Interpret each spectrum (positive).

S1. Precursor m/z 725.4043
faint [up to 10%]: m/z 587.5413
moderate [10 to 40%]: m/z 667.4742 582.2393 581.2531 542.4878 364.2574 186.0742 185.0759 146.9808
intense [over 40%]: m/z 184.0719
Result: No confident match or formula. tR 478 s.

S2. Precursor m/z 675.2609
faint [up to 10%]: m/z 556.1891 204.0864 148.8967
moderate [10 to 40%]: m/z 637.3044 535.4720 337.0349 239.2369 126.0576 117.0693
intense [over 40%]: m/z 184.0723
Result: Fragments with one fitting formula: 117.0693 C9H9+. tR 481 s.

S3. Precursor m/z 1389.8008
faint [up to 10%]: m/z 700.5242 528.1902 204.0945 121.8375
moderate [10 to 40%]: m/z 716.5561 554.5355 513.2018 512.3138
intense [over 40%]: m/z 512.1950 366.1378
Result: Ion formula probably C66H121N2O28+. A better scan would help confirm this. (p = 0.81). tR 509 s.
Peak formulas, by exact mass: 366.1378 = C14H24NO10+; 512.1950 = C20H34NO14+; 512.3138 = C34H42NO3+
Structure candidates for C66H120N2O28 [M+H]+, most likely first: Fuc-GA1 t18:0/16:1, CCCCCCCCCC=CCCCCC(=O)NC(COC1OC(CO)C(OC2OC(CO)C(OC3OC(CO)C(O)C(OC4OC(CO)C(O)C(O)C4OC4OC(C)C(O)C(O)C4O)C3NC(C)=O)C(O)C2O)C(O)C1O)C(O)C(O)CCCCCCCCCCCCCC 15%; GalGb4Cer d18:1/16:0, CCCCCCCCCCCCCC=CC(O)C(COC1OC(CO)C(OC2OC(CO)C(OC3OC(CO)C(O)C(OC4OC(CO)C(O)C(OC5OC(CO)C(O)C(O)C5O)C4NC(C)=O)C3O)C(O)C2O)C(O)C1O)NC(=O)CCCCCCCCCCCCCCC 9%; GalGb4Cer d18:0/16:1, CCCCCCCCCC=CCCCCC(=O)NC(COC1OC(CO)C(OC2OC(CO)C(OC3OC(CO)C(O)C(OC4OC(CO)C(O)C(OC5OC(CO)C(O)C(O)C5O)C4NC(C)=O)C3O)C(O)C2O)C(O)C1O)C(O)CCCCCCCCCCCCCCC 4%; NOR1 d18:1/16:0, CCCCCCCCCCCCCC=CC(O)C(COC1OC(CO)C(OC2OC(CO)C(OC3OC(CO)C(O)C(OC4OC(CO)C(OC5OC(CO)C(O)C(O)C5O)C(O)C4NC(C)=O)C3O)C(O)C2O)C(O)C1O)NC(=O)CCCCCCCCCCCCCCC 3%; not listed 69%

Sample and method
Study organism: Pseudomonas aeruginosa group
Acquired on: maXis
Study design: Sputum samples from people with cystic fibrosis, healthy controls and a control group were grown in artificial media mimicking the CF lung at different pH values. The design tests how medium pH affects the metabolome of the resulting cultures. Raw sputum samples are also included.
Material: sputum culture in artificial CF medium
Setting: pH 85
Project: WinCF pH Experiments
